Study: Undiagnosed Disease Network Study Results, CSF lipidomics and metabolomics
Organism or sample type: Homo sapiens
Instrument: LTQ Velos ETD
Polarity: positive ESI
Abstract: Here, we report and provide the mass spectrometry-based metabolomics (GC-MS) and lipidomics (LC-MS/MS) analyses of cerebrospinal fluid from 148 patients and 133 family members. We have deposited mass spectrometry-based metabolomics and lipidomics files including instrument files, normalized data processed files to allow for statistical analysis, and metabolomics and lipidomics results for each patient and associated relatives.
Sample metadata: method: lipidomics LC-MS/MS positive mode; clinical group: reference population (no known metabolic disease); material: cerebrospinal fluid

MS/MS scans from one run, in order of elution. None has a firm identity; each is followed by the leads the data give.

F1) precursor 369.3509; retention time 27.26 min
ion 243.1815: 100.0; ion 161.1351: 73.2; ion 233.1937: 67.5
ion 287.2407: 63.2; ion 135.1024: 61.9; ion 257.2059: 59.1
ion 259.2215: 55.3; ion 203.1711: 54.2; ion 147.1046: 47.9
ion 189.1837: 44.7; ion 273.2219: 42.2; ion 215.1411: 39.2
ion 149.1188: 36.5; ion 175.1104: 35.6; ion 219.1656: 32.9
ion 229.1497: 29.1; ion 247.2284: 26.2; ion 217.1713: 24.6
The ion is C27H45+. This scan alone may not settle the call. Much of the strong signal is not assigned to this ion.

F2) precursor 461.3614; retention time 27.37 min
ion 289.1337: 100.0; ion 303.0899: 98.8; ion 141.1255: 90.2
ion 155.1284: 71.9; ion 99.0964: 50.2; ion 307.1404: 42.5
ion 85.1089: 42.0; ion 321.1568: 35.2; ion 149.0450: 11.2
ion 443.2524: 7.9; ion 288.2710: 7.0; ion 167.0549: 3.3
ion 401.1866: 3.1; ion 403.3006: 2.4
The ion is C29H49O4+. This scan alone may not settle the call. Much of the strong signal is not assigned to this ion.

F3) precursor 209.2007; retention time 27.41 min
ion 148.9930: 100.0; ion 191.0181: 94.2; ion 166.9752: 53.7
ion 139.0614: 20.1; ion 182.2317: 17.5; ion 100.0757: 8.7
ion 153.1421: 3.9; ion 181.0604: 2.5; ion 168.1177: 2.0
The ion is C13H25N2+. This scan alone may not settle the call. Much of the strong signal is not assigned to this ion.

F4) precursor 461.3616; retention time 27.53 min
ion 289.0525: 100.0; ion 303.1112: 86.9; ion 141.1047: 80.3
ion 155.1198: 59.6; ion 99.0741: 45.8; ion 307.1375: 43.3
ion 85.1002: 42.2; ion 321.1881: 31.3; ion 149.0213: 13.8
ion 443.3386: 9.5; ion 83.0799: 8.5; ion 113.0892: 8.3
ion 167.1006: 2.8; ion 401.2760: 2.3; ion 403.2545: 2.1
Ion formula probably C29H49O4+. This scan alone may not settle the call. Much of the strong signal is not assigned to this ion.

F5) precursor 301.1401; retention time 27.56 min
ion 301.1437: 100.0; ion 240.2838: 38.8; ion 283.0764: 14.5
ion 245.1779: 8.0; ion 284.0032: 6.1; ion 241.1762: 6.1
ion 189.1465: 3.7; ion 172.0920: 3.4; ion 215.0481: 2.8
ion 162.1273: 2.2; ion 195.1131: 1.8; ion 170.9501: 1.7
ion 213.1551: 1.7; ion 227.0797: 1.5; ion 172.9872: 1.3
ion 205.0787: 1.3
Ion formula probably C16H22NaO4+. This scan alone may not settle the call.

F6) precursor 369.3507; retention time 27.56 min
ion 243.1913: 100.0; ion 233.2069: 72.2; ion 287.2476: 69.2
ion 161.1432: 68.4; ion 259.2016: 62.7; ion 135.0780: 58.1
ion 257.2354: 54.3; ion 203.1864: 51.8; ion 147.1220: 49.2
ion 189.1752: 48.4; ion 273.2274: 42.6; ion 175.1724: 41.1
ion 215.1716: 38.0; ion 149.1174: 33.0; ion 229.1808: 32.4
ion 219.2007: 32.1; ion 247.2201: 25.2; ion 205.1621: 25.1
Ion formula probably C27H45+. This scan alone may not settle the call. Much of the strong signal is not assigned to this ion.

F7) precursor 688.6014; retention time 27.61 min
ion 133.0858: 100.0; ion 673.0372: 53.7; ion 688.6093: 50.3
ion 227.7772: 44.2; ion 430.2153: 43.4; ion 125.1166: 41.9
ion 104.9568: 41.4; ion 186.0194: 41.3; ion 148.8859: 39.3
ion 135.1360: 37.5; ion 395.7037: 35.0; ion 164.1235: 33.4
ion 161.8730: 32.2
Ion formula probably C47H78NO2+. This scan alone may not settle the call.

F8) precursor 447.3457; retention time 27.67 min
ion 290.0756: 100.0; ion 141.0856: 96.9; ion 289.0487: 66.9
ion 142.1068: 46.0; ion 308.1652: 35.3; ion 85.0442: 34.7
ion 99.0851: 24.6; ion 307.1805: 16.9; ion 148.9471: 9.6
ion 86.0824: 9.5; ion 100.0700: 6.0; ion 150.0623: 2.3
Ion formula probably C28H47O4+. This scan alone may not settle the call. Much of the strong signal is not assigned to this ion.

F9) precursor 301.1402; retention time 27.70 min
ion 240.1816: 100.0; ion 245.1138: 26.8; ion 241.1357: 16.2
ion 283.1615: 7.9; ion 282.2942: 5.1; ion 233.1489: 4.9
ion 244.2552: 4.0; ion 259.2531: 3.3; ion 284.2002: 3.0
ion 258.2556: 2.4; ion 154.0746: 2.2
Ion formula probably C16H22NaO4+.

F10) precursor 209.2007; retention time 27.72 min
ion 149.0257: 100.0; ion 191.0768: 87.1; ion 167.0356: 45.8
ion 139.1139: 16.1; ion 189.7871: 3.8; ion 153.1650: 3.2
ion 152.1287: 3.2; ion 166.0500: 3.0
The ion is C13H25N2+. This scan alone may not settle the call. Much of the strong signal is not assigned to this ion.

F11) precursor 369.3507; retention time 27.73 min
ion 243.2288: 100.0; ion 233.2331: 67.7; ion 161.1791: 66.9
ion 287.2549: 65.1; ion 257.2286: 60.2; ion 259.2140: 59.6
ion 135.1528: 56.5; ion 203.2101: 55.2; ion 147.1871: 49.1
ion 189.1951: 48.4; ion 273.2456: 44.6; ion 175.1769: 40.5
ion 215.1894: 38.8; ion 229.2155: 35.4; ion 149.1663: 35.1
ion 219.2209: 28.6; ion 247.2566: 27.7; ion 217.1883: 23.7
Ion formula probably C27H45+. This scan alone may not settle the call. Much of the strong signal is not assigned to this ion.

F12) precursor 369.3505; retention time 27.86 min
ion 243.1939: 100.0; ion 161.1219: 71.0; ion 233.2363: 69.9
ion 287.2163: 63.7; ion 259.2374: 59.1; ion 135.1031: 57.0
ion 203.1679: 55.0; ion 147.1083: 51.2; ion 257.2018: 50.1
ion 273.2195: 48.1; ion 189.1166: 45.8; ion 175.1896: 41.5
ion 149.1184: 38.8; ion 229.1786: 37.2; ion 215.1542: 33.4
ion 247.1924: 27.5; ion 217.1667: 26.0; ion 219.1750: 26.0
The ion is C27H45+. This scan alone may not settle the call. Much of the strong signal is not assigned to this ion.

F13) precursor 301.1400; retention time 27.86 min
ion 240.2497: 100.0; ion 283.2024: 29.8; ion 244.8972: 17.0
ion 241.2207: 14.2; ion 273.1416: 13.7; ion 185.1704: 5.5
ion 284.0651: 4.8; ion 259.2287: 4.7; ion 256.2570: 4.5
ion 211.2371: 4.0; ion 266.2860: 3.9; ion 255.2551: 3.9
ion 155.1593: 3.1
Ion formula probably C16H22NaO4+. This scan alone may not settle the call.

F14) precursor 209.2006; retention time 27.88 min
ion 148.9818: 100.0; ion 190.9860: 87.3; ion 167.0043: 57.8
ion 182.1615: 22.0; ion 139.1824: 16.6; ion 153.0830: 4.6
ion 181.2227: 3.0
The ion is C13H25N2+. This scan alone may not settle the call. Much of the strong signal is not assigned to this ion.

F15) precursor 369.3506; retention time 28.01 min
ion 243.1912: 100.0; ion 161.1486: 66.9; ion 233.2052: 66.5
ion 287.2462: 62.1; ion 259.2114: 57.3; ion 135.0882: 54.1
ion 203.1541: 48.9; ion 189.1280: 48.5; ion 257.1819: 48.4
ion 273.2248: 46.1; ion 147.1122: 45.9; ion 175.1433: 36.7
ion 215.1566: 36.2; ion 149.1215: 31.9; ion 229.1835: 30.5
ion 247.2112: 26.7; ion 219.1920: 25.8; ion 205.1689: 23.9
Ion formula probably C27H45+. This scan alone may not settle the call. Much of the strong signal is not assigned to this ion.
